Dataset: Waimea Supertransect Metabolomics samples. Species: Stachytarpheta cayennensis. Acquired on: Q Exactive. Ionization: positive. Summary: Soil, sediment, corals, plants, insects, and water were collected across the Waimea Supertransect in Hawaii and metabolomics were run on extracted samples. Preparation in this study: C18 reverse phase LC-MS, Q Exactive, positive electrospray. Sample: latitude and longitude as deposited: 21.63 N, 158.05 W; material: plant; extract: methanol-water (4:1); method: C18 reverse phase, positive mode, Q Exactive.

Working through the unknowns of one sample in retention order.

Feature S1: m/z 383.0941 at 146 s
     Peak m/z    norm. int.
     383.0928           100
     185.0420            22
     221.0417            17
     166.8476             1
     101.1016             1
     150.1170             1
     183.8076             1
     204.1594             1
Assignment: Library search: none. Candidate ion formulas, none certain: C21H19O5S+ (score 0.19, explains 61%); C15H20NaO10+ (score 0.17, explains 61%). Neutral losses: C6H10O5 to 221.0417.

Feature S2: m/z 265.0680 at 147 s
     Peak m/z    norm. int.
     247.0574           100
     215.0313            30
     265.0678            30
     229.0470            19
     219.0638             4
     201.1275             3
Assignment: Ion formula probably C11H14NaO6+. Estimated probability 0.68.
Peaks:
- 265.0678: precursor
- 247.0574: C11H12NaO5+
Possible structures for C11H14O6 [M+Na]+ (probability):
- 11% COC(=O)C1=COC(O)C2C(CO)=CCC12O (in silico)
- 6% COC(=O)C1=COC(O)=C2C(C)(O)CCC12O
- 6% COC(=O)C1=COC(O)C2C(C)=CC(O)C12O
- 5% COC(=O)C1=COC(O)C2C1C=CC2(O)CO
- 72% none of these

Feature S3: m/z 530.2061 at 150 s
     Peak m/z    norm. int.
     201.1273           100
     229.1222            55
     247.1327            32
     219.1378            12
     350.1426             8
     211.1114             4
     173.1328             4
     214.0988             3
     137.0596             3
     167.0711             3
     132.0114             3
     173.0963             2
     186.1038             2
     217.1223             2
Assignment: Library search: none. No confident formula.

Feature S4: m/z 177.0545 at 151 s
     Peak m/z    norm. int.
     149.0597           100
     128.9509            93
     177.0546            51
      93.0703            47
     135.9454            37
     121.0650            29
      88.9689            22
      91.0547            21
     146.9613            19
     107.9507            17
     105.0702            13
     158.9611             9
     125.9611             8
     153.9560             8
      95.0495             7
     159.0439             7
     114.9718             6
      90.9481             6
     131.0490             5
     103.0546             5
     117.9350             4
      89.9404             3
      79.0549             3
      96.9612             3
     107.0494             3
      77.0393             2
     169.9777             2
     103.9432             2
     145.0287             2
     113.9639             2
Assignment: Ion formula probably C10H9O3+. Estimated probability 0.72.
Peaks:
- 177.0546: precursor
- 159.0439: C10H7O2+
- 149.0597: C9H9O2+
- 131.0490: C9H7O+
- 121.0650: C8H9O+
- 105.0702: C8H9+
- 103.0546: C8H7+
- 95.0495: C6H7O+
- 93.0703: C7H9+
- 91.0547: C7H7+

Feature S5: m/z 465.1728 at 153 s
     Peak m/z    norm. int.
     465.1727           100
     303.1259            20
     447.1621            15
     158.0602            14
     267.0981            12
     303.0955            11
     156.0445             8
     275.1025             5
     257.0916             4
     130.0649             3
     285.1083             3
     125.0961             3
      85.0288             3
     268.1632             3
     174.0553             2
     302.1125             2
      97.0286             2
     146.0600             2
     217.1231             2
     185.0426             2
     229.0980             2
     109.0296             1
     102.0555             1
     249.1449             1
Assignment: Composition C21H30NaO10+; not identified further. This scan alone may not settle the call.

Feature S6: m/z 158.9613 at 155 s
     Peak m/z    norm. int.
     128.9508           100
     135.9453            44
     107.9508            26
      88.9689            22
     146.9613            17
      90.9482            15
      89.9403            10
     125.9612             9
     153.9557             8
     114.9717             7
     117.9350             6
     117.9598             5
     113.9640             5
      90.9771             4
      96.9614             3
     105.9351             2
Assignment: Likely inorganic or metal-containing ion. Estimated probability 0.80.

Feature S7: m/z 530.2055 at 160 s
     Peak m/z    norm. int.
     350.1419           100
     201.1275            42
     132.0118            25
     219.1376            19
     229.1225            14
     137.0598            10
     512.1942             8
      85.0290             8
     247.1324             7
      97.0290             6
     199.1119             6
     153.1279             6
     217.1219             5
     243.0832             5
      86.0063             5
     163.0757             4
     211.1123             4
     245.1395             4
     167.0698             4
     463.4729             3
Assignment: Ion formula probably C24H36NO10S+. Estimated probability 0.55.
Peaks:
- 512.1942: C24H34NO9S+
- 350.1419: C18H24NO4S+
- 247.1324: C15H19O3+
- 243.0832: C15H15OS+
- 229.1225: C15H17O2+
- 219.1376: C14H19O2+
- 217.1219: C14H17O2+
- 211.1123: C15H15O+
- 201.1275: C14H17O+
- 199.1119: C14H15O+
- 163.0757: C10H11O2+
- 153.1279: C10H17O+
- 137.0598: C8H9O2+
- 132.0118: C4H6NO2S+
- 97.0290: C5H5O2+
- 86.0063: C3H4NS+
- 85.0290: C4H5O2+

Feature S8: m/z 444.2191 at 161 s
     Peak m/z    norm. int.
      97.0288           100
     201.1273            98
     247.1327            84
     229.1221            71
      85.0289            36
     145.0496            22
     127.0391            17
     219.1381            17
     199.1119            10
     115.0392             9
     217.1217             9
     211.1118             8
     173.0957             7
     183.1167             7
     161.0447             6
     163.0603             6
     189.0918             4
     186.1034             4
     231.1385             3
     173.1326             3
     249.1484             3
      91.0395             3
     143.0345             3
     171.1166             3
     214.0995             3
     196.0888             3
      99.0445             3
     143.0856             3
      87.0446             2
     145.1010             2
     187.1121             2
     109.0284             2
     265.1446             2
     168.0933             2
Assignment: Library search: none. Candidate ion formulas, none certain: C16H34N3O11+ (score 0.10, explains 100%). By mass alone: 163.0603 C6H11O5+, 161.0447 C6H9O5+, 145.0496 C6H9O4+, 127.0391 C6H7O3+, 115.0392 C5H7O3+, 97.0288 C5H5O2+, 85.0289 C4H5O2+.

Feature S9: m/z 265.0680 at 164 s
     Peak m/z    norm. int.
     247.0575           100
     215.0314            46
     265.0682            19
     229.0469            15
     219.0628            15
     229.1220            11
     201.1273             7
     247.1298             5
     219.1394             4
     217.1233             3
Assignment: Ion formula probably C11H14NaO6+. Estimated probability 0.68.
Peaks:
- 265.0682: precursor
- 247.0575: C11H12NaO5+
- 219.0628: C10H12NaO4+
Possible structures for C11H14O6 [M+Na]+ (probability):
- 11% COC(=O)C1=COC(O)C2C(CO)=CCC12O (in silico)
- 6% COC(=O)C1=COC(O)=C2C(C)(O)CCC12O
- 6% COC(=O)C1=COC(O)C2C(C)=CC(O)C12O
- 5% COC(=O)C1=COC(O)C2C1C=CC2(O)CO
- 72% none of these

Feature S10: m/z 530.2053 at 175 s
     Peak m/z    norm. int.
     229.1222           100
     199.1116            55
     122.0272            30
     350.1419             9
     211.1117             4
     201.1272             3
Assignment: C24H36NO10S+; most likely C24H35NO10S as [M+H]+. No structure assigned. Class: Organooxygen compounds. Estimated probability 0.86.
Peaks:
- 350.1419: C18H24NO4S+
- 229.1222: C15H17O2+
- 211.1117: C15H15O+
- 199.1116: C14H15O+
- 122.0272: C3H8NO2S+

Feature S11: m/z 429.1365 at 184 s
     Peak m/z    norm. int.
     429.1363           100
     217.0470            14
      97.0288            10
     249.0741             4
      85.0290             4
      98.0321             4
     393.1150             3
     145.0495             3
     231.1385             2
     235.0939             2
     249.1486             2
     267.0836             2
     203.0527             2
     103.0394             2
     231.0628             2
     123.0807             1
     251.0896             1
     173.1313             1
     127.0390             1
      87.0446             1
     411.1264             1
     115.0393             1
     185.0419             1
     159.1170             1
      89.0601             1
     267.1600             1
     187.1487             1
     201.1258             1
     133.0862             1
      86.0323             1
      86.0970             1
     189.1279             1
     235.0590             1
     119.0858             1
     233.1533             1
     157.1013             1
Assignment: Ion formula probably C17H26NaO11+. Estimated probability 0.85.
Peaks:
- 429.1363: precursor
- 411.1264: C17H24NaO10+
- 267.1600: C15H23O4+
- 267.0836: C11H16NaO6+
- 251.0896: C11H16NaO5+
- 249.1486: C15H21O3+
- 249.0741: C11H14NaO5+
- 235.0939: C11H16NaO4+
- 233.1533: C15H21O2+
- 231.1385: C15H19O2+
- 231.0628: C11H12NaO4+
- 217.0470: C10H10NaO4+
- 203.0527: C6H12NaO6+
- 201.1258: C12H18NaO+
- 189.1279: C13H17O+
- 187.1487: C14H19+
- 185.0419: C6H10NaO5+
- 159.1170: C12H15+
- 157.1013: C12H13+
- 145.0495: C6H9O4+
- 133.0862: C6H13O3+
- 127.0390: C6H7O3+
- 123.0807: C8H11O+
- 119.0858: C9H11+
- 115.0393: C5H7O3+
- 103.0394: C4H7O3+
- 97.0288: C5H5O2+
- 89.0601: C4H9O2+
- 87.0446: C4H7O2+
- 85.0290: C4H5O2+

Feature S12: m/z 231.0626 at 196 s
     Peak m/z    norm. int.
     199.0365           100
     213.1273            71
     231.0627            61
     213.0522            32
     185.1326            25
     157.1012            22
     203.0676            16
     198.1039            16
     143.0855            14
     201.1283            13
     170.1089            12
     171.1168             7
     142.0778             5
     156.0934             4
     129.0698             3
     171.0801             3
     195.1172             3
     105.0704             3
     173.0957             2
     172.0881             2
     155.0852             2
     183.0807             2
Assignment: C11H12NaO4+; most likely C11H12O4 as [M+Na]+. No structure assigned. Estimated probability 0.83.
Peaks:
- 231.0627: precursor
- 213.0522: C11H10NaO3+
- 203.0676: C10H12NaO3+
- 199.0365: C10H8NaO3+

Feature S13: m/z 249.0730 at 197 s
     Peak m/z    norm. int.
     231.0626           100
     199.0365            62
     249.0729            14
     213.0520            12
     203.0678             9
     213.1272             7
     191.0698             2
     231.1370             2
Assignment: Tentatively Genipin, COC(=O)C1=COC(O)C2C(CO)=CCC12 (C11H14O5, [M+Na]+). Estimated probability 0.58.
Peaks:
- 249.0729: precursor
- 231.0626: C11H12NaO4+
- 203.0678: C10H12NaO3+
Possible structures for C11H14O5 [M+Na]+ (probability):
- 58% Genipin, COC(=O)C1=COC(O)C2C(CO)=CCC12
- 7% COC(=O)C1=C2CCC(C)=C2C(O)OC1O
- 35% none of these

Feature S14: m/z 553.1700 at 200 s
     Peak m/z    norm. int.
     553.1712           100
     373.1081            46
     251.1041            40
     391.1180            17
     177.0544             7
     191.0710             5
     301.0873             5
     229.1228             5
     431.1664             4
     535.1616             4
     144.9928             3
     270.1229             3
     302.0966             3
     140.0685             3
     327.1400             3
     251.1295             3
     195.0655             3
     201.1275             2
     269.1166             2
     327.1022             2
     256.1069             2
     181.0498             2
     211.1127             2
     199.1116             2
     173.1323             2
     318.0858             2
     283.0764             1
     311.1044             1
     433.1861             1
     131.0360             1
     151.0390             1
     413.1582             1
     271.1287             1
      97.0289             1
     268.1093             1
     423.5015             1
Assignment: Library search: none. No confident formula. Neutral losses: C6H10O5 to 391.1180, C6H12O6 to 373.1081.

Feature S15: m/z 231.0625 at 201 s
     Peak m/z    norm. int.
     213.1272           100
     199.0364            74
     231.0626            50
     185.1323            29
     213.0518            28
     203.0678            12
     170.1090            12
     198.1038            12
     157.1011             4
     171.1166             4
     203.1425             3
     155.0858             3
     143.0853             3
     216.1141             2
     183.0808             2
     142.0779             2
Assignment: C11H12NaO4+; most likely C11H12O4 as [M+Na]+. No structure assigned.

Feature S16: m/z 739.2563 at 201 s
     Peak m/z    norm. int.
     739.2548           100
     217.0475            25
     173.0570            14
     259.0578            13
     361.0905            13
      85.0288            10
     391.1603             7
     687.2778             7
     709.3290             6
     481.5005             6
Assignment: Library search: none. Candidate ion formulas, none certain: C36H44NaO15+ (score 0.53, explains 74%). Top candidate: [M+Na]+ of C36H44O15. If C36H44NaO15+: assigned ions: 391.1603 C17H27O10+, 361.0905 C16H18NaO8+, 259.0578 C12H12NaO5+, 217.0475 C10H10NaO4+, 173.0570 C9H10NaO2+, 85.0288 C4H5O2+.
